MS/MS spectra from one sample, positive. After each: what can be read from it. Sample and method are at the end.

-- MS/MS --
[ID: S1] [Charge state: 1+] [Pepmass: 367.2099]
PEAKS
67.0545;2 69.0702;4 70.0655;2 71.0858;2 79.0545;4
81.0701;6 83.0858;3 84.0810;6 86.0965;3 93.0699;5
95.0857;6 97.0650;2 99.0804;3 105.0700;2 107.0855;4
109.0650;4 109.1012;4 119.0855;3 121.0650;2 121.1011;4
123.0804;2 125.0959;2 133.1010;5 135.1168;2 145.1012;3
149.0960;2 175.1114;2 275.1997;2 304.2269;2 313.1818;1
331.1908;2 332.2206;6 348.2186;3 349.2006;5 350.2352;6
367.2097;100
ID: Precursor loses H2O to 349.2006, 2 H2O to 331.1908. Small ions: 145.1012 C11H13+, 135.1168 C10H15+, 119.0855 C9H11+, 109.1012 C8H13+, 107.0855 C8H11+, 105.0700 C8H9+, 95.0857 C7H11+, 93.0699 C7H9+, 86.0965 C5H12N+, 84.0810 C5H10N+, 83.0858 C6H11+, 81.0701 C6H9+, 79.0545 C6H7+, 71.0858 C5H11+, 70.0655 C4H8N+, 69.0702 C5H9+, 67.0545 C5H7+. It comes off at 204 s.

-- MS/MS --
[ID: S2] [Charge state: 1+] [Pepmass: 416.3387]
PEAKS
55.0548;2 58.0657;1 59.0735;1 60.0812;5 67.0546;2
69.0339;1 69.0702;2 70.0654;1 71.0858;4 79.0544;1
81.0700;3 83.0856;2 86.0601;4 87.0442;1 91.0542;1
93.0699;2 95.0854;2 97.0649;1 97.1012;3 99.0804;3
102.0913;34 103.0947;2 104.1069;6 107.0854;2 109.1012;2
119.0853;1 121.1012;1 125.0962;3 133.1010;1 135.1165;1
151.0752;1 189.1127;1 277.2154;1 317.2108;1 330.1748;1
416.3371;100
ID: Ion formula probably C23H46NO5+. This scan alone may not settle the call. It comes off at 204 s.
Assigned peaks: 416.3371 = C23H46NO5+ precursor | 125.0962 = C8H13O+ | 109.1012 = C8H13+ | 107.0854 = C8H11+ | 104.1069 = C5H14NO+ | 102.0913 = C5H12NO+ | 99.0804 = C6H11O+ | 97.1012 = C7H13+ | 95.0854 = C7H11+ | 93.0699 = C7H9+ | 86.0601 = C4H8NO+ | 83.0856 = C6H11+ | 81.0700 = C6H9+ | 71.0858 = C5H11+ | 69.0702 = C5H9+ | 67.0546 = C5H7+ | 60.0812 = C3H10N+ | 55.0548 = C4H7+

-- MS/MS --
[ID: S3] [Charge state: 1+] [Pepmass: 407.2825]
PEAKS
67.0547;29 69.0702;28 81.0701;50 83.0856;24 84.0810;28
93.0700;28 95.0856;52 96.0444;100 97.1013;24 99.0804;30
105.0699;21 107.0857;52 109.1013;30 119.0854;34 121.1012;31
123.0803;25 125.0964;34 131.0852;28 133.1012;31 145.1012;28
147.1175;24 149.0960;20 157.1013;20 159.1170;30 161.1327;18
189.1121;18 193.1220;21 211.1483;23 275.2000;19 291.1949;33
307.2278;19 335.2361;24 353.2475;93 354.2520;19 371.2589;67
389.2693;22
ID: Small ions: 161.1327 C12H17+, 159.1170 C12H15+, 157.1013 C12H13+, 147.1175 C11H15+, 145.1012 C11H13+, 131.0852 C10H11+, 119.0854 C9H11+, 109.1013 C8H13+, 107.0857 C8H11+, 105.0699 C8H9+, 97.1013 C7H13+, 95.0856 C7H11+, 93.0700 C7H9+, 84.0810 C5H10N+, 83.0856 C6H11+, 81.0701 C6H9+, 69.0702 C5H9+, 67.0547 C5H7+. Tentative formulas, best first: C23H40N2O2P+, score 0.08. It comes off at 205 s.

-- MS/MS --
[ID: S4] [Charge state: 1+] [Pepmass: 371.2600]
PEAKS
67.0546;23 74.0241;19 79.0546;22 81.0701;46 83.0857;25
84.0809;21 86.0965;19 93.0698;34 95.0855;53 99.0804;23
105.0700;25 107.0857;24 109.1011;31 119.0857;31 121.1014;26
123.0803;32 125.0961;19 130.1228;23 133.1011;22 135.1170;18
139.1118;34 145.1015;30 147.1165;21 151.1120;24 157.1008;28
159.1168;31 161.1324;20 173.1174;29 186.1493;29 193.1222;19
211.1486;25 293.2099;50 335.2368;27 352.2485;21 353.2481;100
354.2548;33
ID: Precursor loses H2O to 353.2481. Small ions: 161.1324 C12H17+, 159.1168 C12H15+, 157.1008 C12H13+, 147.1165 C11H15+, 145.1015 C11H13+, 135.1170 C10H15+, 119.0857 C9H11+, 109.1011 C8H13+, 107.0857 C8H11+, 105.0700 C8H9+, 95.0855 C7H11+, 93.0698 C7H9+, 86.0965 C5H12N+, 84.0809 C5H10N+, 83.0857 C6H11+, 81.0701 C6H9+, 79.0546 C6H7+, 74.0241 C2H4NO2+, 67.0546 C5H7+. It comes off at 205 s.

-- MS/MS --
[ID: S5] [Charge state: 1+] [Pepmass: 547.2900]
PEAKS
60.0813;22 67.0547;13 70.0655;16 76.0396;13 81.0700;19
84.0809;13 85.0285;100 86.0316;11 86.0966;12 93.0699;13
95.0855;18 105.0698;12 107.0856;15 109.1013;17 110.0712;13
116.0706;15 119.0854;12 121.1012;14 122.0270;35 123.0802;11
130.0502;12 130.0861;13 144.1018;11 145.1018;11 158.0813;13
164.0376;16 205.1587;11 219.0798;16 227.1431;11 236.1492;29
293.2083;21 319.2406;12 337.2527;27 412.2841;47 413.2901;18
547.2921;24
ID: Small ions: 145.1018 C11H13+, 130.0502 C5H8NO3+, 119.0854 C9H11+, 116.0706 C5H10NO2+, 109.1013 C8H13+, 107.0856 C8H11+, 105.0698 C8H9+, 95.0855 C7H11+, 93.0699 C7H9+, 86.0966 C5H12N+, 85.0285 C4H5O2+, 84.0809 C5H10N+, 81.0700 C6H9+, 76.0396 C2H6NO2+, 70.0655 C4H8N+, 67.0547 C5H7+, 60.0813 C3H10N+. It comes off at 205 s.

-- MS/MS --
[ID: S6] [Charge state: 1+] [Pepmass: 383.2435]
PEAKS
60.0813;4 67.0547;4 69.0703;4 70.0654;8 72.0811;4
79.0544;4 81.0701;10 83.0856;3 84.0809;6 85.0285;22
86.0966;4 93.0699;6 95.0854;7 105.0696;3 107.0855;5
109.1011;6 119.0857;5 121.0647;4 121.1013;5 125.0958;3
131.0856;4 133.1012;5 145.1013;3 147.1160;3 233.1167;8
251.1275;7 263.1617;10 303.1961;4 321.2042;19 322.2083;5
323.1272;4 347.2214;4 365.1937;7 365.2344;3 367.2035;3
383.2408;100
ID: Precursor loses H2O to 365.2344, 2 H2O to 347.2214. Small ions: 145.1013 C11H13+, 131.0856 C10H11+, 119.0857 C9H11+, 109.1011 C8H13+, 107.0855 C8H11+, 105.0696 C8H9+, 95.0854 C7H11+, 93.0699 C7H9+, 86.0966 C5H12N+, 85.0285 C4H5O2+, 84.0809 C5H10N+, 83.0856 C6H11+, 81.0701 C6H9+, 79.0544 C6H7+, 72.0811 C4H10N+, 70.0654 C4H8N+, 69.0703 C5H9+, 67.0547 C5H7+, 60.0813 C3H10N+. It comes off at 205 s.

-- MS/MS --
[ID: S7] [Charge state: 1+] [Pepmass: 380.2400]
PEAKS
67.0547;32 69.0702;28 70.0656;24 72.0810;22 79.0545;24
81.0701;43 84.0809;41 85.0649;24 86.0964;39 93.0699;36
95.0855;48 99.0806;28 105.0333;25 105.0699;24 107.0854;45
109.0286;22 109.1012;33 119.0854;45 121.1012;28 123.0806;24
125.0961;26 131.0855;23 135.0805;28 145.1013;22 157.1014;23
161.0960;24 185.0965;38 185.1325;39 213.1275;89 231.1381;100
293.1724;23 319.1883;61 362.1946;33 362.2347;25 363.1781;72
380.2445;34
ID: Ion formula probably C21H34NO5+. This scan alone may not settle the call. It comes off at 206 s.
Assigned peaks: 380.2445 = C21H34NO5+ precursor | 362.2347 = C21H32NO4+ (loss of H2O) | 319.1883 = C19H27O4+ (loss of C2H7NO) | 231.1381 = C15H19O2+ | 185.1325 = C14H17+ | 185.0965 = C13H13O+ | 161.0960 = C11H13O+ | 157.1014 = C12H13+ | 145.1013 = C11H13+ | 135.0805 = C9H11O+ | 131.0855 = C10H11+ | 125.0961 = C8H13O+ | 123.0806 = C8H11O+ | 119.0854 = C9H11+ | 109.1012 = C8H13+ | 109.0286 = C6H5O2+ | 107.0854 = C8H11+ | 105.0699 = C8H9+ | 105.0333 = C7H5O+ | 99.0806 = C6H11O+ | 95.0855 = C7H11+ | 93.0699 = C7H9+ | 86.0964 = C5H12N+ | 85.0649 = C5H9O+ | 84.0809 = C5H10N+ | 81.0701 = C6H9+ | 79.0545 = C6H7+ | 72.0810 = C4H10N+ | 70.0656 = C4H8N+ | 69.0702 = C5H9+ | 67.0547 = C5H7+

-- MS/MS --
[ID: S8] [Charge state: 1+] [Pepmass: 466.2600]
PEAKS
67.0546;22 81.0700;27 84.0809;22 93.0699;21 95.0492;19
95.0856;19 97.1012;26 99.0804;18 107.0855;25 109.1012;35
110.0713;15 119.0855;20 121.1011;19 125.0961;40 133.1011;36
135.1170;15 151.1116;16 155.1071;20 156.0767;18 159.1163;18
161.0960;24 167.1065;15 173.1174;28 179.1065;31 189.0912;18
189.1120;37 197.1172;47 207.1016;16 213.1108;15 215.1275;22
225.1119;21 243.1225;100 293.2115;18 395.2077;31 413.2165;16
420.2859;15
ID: Small ions: 159.1163 C12H15+, 135.1170 C10H15+, 119.0855 C9H11+, 109.1012 C8H13+, 107.0855 C8H11+, 97.1012 C7H13+, 95.0856 C7H11+, 93.0699 C7H9+, 84.0809 C5H10N+, 81.0700 C6H9+, 67.0546 C5H7+. Tentative formulas, best first: C28H36NO5+, score 0.26. It comes off at 206 s.

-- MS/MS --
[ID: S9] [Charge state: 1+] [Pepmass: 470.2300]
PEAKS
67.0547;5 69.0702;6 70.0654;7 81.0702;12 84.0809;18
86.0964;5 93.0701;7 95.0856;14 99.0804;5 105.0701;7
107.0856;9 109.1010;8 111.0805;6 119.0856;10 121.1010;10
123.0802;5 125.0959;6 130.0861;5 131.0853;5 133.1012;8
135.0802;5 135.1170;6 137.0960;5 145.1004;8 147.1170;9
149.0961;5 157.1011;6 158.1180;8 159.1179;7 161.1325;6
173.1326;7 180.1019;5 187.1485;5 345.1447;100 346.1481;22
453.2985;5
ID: Small ions: 173.1326 C13H17+, 161.1325 C12H17+, 159.1179 C12H15+, 157.1011 C12H13+, 147.1170 C11H15+, 135.1170 C10H15+, 131.0853 C10H11+, 119.0856 C9H11+, 109.1010 C8H13+, 107.0856 C8H11+, 105.0701 C8H9+, 95.0856 C7H11+, 93.0701 C7H9+, 84.0809 C5H10N+, 81.0702 C6H9+, 70.0654 C4H8N+, 69.0702 C5H9+, 67.0547 C5H7+. It comes off at 206 s.

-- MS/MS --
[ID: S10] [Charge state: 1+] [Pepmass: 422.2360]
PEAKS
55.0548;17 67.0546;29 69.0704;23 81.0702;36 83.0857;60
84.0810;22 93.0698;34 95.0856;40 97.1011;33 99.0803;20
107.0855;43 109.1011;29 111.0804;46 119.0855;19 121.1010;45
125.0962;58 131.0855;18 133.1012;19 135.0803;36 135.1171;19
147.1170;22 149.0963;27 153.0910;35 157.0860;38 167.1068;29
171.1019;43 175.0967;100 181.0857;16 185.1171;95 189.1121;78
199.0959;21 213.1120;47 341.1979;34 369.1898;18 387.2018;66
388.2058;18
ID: Ion formula probably C19H36NO9+. This scan alone may not settle the call. It comes off at 207 s.
Assigned peaks: 387.2018 = C19H31O8+ (loss of H2O + NH3) | 369.1898 = C19H29O7+ (loss of 2 H2O + NH3) | 341.1979 = C18H29O6+ (loss of CH7NO3) | 213.1120 = C11H17O4+ | 199.0959 = C10H15O4+ | 189.1121 = C9H17O4+ | 185.1171 = C10H17O3+ | 181.0857 = C10H13O3+ | 175.0967 = C8H15O4+ | 171.1019 = C9H15O3+ | 167.1068 = C10H15O2+ | 157.0860 = C8H13O3+ | 153.0910 = C9H13O2+ | 149.0963 = C10H13O+ | 147.1170 = C11H15+ | 135.1171 = C10H15+ | 135.0803 = C9H11O+ | 131.0855 = C10H11+ | 125.0962 = C8H13O+ | 119.0855 = C9H11+ | 111.0804 = C7H11O+ | 109.1011 = C8H13+ | 107.0855 = C8H11+ | 99.0803 = C6H11O+ | 97.1011 = C7H13+ | 95.0856 = C7H11+ | 93.0698 = C7H9+ | 83.0857 = C6H11+ | 81.0702 = C6H9+ | 69.0704 = C5H9+ | 67.0546 = C5H7+ | 55.0548 = C4H7+

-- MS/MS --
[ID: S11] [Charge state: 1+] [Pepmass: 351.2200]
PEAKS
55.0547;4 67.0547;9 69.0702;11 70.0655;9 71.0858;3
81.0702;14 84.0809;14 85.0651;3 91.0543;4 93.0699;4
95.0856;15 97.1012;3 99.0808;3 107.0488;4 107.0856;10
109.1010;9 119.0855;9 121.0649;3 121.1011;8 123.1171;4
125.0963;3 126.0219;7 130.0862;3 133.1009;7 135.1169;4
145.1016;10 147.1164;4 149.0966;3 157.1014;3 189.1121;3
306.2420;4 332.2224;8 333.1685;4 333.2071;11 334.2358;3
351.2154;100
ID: Small ions: 157.1014 C12H13+, 147.1164 C11H15+, 145.1016 C11H13+, 135.1169 C10H15+, 123.1171 C9H15+, 119.0855 C9H11+, 109.1010 C8H13+, 107.0856 C8H11+, 97.1012 C7H13+, 95.0856 C7H11+, 93.0699 C7H9+, 91.0543 C7H7+, 84.0809 C5H10N+, 81.0702 C6H9+, 71.0858 C5H11+, 70.0655 C4H8N+, 69.0702 C5H9+, 67.0547 C5H7+, 55.0547 C4H7+. Tentative formulas, best first: C20H32ClN2O+, score 0.35; C21H27N4O+, score 0.10. It comes off at 207 s.

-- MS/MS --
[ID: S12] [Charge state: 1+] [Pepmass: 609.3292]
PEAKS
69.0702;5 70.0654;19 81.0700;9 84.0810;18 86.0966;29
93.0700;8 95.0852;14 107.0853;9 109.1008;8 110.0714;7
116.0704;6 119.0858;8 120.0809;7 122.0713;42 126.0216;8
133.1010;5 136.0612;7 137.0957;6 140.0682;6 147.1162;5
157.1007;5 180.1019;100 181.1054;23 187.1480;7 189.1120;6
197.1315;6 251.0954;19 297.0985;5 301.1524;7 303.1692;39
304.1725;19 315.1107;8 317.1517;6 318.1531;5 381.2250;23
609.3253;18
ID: Likely formula C33H44N4O7 ([M+H]+, ion C33H45N4O7+). Class: Tetrapyrroles and derivatives. This scan alone may not settle the call. It comes off at 207 s.
Assigned peaks: 609.3253 = C33H45N4O7+ precursor | 381.2250 = C21H33O6+ | 303.1692 = C17H23N2O3+ | 251.0954 = C16H13NO2+• | 197.1315 = C15H17+ | 189.1120 = C9H17O4+ | 187.1480 = C14H19+ | 180.1019 = C10H14NO2+ | 157.1007 = C12H13+ | 147.1162 = C11H15+ | 137.0957 = C9H13O+ | 136.0612 = C4H10NO4+ | 122.0713 = C6H8N3+ | 120.0809 = C8H10N+ | 119.0858 = C9H11+ | 116.0704 = C5H10NO2+ | 110.0714 = C5H8N3+ | 109.1008 = C8H13+ | 107.0853 = C8H11+ | 95.0852 = C7H11+ | 93.0700 = C7H9+ | 86.0966 = C5H12N+ | 84.0810 = C5H10N+ | 81.0700 = C6H9+ | 70.0654 = C4H8N+ | 69.0702 = C5H9+
Chance of each structure for C33H44N4O7 [M+H]+: CCC1=C(C)C(Cc2[nH]c(Cc3[nH]c(CC4NC(=O)C(C)=C4CCO)c(C)c3CCC(=O)O)c(CCC(=O)O)c2C)NC1=O, p=25% | CC=C1C(=O)NC(Cc2[nH]c(Cc3[nH]c(=CC4NC(=O)C(C)C4CC)c(=CO)c3CCC(=O)O)c(CCC(=O)O)c2C)C1C, p=3% | CCC1C(=O)NC(Cc2[nH]c(Cc3[nH]c(C=C4NC(=O)C(C)C4CC)c(C)c3CCC(=O)O)c(CCC(=O)O)c2C)C1=CO, p=3% | other, p=69%

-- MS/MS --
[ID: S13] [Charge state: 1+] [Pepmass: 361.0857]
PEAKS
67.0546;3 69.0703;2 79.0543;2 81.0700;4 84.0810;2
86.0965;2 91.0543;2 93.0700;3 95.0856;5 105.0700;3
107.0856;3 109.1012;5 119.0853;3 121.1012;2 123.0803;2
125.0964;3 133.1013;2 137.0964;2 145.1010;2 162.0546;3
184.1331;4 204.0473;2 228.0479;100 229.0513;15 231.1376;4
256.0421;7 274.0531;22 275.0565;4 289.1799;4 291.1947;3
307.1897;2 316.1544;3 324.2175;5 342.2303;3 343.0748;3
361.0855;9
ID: Tentative formulas, best first: C17H17N2O5S+, score 0.58. If right, neutral C17H16N2O5S, [M+H]+. Assuming C17H17N2O5S+: assigned ions: 274.0531 C14H12NO3S+, 256.0421 C14H10NO2S+, 228.0479 C13H10NOS+, 95.0856 C7H11+. It comes off at 208 s.

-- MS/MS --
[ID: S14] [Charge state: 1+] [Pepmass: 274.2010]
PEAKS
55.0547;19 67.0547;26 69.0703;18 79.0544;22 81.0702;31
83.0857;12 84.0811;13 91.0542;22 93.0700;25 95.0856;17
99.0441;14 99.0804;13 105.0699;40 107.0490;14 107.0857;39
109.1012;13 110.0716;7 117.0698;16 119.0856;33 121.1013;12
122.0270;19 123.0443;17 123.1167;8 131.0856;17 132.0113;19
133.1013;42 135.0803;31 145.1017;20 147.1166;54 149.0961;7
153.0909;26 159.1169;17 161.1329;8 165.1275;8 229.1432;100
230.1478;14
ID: Ion formula probably C14H28NO4+. It comes off at 209 s.
Assigned peaks: 229.1432 = C12H21O4+ (loss of C2H7N) | 165.1275 = C11H17O+ | 161.1329 = C12H17+ | 159.1169 = C12H15+ | 149.0961 = C10H13O+ | 147.1166 = C11H15+ | 145.1017 = C11H13+ | 135.0803 = C9H11O+ | 131.0856 = C10H11+ | 123.1167 = C9H15+ | 123.0443 = C7H7O2+ | 119.0856 = C9H11+ | 117.0698 = C9H9+ | 109.1012 = C8H13+ | 107.0857 = C8H11+ | 107.0490 = C7H7O+ | 105.0699 = C8H9+ | 99.0804 = C6H11O+ | 99.0441 = C5H7O2+ | 95.0856 = C7H11+ | 93.0700 = C7H9+ | 91.0542 = C7H7+ | 84.0811 = C5H10N+ | 83.0857 = C6H11+ | 81.0702 = C6H9+ | 79.0544 = C6H7+ | 69.0703 = C5H9+ | 67.0547 = C5H7+ | 55.0547 = C4H7+

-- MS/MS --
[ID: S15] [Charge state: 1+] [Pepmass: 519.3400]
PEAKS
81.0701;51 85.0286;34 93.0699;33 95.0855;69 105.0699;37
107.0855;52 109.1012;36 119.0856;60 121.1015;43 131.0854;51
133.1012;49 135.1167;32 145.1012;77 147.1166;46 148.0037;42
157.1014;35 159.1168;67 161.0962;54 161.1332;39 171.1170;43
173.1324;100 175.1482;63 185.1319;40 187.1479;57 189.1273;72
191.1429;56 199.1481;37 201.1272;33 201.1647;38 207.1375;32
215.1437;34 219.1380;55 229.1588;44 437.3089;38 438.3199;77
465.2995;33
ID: Small ions: 173.1324 C13H17+, 171.1170 C13H15+, 161.1332 C12H17+, 159.1168 C12H15+, 157.1014 C12H13+, 147.1166 C11H15+, 145.1012 C11H13+, 135.1167 C10H15+, 131.0854 C10H11+, 119.0856 C9H11+, 109.1012 C8H13+, 107.0855 C8H11+, 105.0699 C8H9+, 95.0855 C7H11+, 93.0699 C7H9+, 85.0286 C4H5O2+, 81.0701 C6H9+. It comes off at 209 s.

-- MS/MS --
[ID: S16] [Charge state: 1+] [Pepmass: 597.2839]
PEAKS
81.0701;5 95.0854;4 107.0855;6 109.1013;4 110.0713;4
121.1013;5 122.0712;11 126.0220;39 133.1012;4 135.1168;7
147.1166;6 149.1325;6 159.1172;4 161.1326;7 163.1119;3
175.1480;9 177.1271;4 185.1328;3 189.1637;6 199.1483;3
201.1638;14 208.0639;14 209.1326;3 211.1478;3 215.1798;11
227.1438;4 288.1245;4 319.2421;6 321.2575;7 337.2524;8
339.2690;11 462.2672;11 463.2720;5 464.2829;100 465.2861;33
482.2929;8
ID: Likely Taurochenodeoxycholic acid 3-sulfate, CC(CCC(=O)NCCS(=O)(=O)O)C1CCC2C3C(O)CC4CC(OS(=O)(=O)O)CCC4(C)C3CCC12C or a close isomer (C26H45NO9S2, [M+NH4]+). Class: Steroids and steroid derivatives. It comes off at 209 s.
Assigned peaks: 339.2690 = C24H35O+ | 215.1798 = C16H23+ | 208.0639 = C7H14NO4S+ | 201.1638 = C15H21+ | 189.1637 = C14H21+ | 175.1480 = C13H19+ | 161.1326 = C12H17+ | 159.1172 = C12H15+ | 149.1325 = C11H17+ | 147.1166 = C11H15+ | 135.1168 = C10H15+ | 126.0220 = C2H8NO3S+ | 107.0855 = C8H11+ | 95.0854 = C7H11+ | 81.0701 = C6H9+
Chance of each structure for C26H45NO9S2 [M+NH4]+: Taurochenodeoxycholic acid 3-sulfate, CC(CCC(=O)NCCS(=O)(=O)O)C1CCC2C3C(O)CC4CC(OS(=O)(=O)O)CCC4(C)C3CCC12C, p=37% | Taurochenodeoxycholic acid 7-sulfate, CC(CCC(=O)NCCS(=O)(=O)O)C1CCC2C3C(OS(=O)(=O)O)CC4CC(O)CCC4(C)C3CCC12C, p=12% | taurodeoxycholic acid 3-sulfate, CC(CCC(=O)NCCS(=O)(=O)O)C1CCC2C3CCC4CC(OS(=O)(=O)O)CCC4(C)C3CC(O)C12C, p=9% | other, p=42%

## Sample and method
Organism: Mus musculus
Acquired on: Q Exactive
Preparation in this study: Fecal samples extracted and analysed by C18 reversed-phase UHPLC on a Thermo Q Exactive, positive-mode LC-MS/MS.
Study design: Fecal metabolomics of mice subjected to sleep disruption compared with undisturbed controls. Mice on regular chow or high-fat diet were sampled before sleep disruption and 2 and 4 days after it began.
Method: C18 RP UHPLC, Q Exactive, positive mode
Treatment: control (no sleep disruption)
Material: feces
Latitude and longitude as deposited: 42.06 N, 87.67 W
Medium: regular chow diet
Strain: C57BL/6N
Time: before sleep disruption
Study: ONR MouseStudy
